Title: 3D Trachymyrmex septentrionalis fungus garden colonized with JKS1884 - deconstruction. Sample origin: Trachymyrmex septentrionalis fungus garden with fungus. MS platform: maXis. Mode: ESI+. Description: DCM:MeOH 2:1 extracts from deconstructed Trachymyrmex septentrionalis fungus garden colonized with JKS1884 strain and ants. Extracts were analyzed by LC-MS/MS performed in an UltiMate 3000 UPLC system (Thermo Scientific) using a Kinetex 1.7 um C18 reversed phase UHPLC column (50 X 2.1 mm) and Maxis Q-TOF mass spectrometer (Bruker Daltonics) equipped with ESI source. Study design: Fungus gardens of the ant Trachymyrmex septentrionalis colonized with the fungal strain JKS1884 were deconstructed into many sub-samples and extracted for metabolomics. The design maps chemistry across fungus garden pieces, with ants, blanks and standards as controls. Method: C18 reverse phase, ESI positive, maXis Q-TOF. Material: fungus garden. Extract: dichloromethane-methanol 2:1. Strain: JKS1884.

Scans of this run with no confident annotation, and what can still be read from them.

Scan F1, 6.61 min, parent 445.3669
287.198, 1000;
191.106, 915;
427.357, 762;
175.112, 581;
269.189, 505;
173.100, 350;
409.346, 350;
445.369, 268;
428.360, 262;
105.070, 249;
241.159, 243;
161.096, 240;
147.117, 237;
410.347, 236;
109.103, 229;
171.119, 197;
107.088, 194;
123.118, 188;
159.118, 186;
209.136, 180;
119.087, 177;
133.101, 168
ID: Best ion formula, uncertain: C29H49O3+. This scan alone may not settle the call.

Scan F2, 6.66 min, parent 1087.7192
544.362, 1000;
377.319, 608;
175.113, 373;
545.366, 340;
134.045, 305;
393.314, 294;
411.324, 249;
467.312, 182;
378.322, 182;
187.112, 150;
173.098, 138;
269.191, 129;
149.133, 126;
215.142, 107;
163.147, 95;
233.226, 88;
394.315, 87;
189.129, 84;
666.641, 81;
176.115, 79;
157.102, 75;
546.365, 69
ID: Possibly a dimer of the ion at 544.362. Fragments with one fitting formula: 157.102 C12H13+, 149.133 C11H17+. Formula: undetermined. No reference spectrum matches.

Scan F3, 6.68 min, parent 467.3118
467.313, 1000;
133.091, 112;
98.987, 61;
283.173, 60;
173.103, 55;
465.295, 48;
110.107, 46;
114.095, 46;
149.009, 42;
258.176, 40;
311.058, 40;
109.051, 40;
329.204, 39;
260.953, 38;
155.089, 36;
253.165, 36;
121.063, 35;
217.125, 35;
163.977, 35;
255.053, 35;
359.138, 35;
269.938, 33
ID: Best ion formula, uncertain: C28H44NaO4+. This scan alone may not settle the call.
